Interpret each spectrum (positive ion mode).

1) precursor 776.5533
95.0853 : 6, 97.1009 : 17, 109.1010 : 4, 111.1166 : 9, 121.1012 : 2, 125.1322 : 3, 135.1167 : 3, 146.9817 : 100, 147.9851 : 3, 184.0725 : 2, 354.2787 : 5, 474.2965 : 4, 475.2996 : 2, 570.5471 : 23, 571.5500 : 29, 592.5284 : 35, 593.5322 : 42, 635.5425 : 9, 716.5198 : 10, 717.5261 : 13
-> By mass alone: 111.1166 C8H15+, 97.1009 C7H13+, 95.0853 C7H11+. No confident formula. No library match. Retention time: 20.1 min.

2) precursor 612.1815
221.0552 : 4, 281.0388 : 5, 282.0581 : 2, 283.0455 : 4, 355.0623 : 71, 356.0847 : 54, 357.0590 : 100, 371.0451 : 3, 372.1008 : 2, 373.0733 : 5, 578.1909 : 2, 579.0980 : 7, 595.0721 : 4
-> Candidate ion formulas, none certain: C29H30N3O12+ (78% of fragment height). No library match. Retention time: 20.2 min.

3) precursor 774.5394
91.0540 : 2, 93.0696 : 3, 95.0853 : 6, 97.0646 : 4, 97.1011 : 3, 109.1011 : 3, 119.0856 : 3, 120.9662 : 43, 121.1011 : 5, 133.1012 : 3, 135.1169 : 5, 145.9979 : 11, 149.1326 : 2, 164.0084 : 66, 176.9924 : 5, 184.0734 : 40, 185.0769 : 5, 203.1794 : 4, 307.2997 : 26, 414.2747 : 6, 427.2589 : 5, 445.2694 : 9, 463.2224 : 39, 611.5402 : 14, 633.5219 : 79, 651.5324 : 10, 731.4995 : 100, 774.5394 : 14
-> Neutral losses: C2H8NO4P to 633.5219. By mass alone: 95.0853 C7H11+. No confident formula. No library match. Retention time: 21.8 min.

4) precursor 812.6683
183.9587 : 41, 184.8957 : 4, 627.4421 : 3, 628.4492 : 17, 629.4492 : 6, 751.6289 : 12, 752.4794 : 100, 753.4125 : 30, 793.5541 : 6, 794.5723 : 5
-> Ion formula probably C47H92N2O6P+. What was isolated is the M+1 isotope of that ion. Retention time: 22.2 min.

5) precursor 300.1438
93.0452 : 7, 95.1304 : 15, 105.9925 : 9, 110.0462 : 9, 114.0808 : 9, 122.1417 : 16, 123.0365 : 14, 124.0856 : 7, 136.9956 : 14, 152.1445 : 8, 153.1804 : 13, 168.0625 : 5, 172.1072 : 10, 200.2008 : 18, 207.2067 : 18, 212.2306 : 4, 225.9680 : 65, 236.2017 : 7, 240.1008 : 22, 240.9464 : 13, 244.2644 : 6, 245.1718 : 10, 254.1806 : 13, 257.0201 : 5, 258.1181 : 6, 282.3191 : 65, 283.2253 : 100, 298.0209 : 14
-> By mass alone: 172.1072 C7H14N3O2+, 93.0452 C5H5N2+. No confident formula. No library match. Retention time: 23.0 min.

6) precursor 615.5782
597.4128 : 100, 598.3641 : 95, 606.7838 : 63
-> Ion formula probably C38H76N2NaO2+. This ion alone may not settle the call. Retention time: 23.9 min.

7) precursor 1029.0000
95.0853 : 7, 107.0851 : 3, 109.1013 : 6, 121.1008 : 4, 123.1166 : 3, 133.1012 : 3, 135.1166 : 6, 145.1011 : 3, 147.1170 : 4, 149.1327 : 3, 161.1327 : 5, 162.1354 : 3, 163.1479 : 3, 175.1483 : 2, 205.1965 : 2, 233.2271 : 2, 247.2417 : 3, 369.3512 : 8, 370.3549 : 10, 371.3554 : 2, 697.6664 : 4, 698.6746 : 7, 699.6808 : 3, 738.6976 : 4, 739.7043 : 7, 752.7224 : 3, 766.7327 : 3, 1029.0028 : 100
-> By mass alone: 161.1327 C12H17+, 147.1170 C11H15+, 135.1166 C10H15+, 109.1013 C8H13+, 95.0853 C7H11+. No confident formula. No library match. Retention time: 29.0 min.

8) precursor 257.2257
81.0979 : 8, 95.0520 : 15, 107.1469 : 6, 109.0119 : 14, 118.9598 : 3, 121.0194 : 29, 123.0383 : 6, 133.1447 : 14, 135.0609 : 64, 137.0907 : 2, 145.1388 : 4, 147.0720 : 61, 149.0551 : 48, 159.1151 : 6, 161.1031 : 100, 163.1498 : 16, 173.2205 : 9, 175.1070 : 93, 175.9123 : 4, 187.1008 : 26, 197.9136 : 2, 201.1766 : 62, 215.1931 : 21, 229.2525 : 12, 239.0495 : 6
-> Ion formula C19H29+; adduct and structure open. A better scan would help confirm this. Much of the strong signal is not assigned to this ion. Retention time: 29.0 min.

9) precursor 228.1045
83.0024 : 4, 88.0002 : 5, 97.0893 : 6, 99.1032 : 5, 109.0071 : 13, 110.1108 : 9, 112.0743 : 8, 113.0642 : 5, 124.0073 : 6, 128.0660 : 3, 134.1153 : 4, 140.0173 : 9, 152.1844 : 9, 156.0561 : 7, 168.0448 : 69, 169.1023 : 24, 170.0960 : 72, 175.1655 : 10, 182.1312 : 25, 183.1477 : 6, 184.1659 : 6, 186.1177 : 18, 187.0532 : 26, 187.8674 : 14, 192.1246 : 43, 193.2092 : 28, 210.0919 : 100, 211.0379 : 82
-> Ion formula probably C11H18NO2S+. This spectrum alone may not be enough to confirm it. Much of the strong signal is not assigned to this ion. Retention time: 31.3 min.

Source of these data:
Species: Homo sapiens
Mass spectrometer: LTQ Velos ETD
This injection: method: lipidomics LC-MS/MS positive mode; material: cerebrospinal fluid; clinical group: undiagnosed disease patient or family member
Data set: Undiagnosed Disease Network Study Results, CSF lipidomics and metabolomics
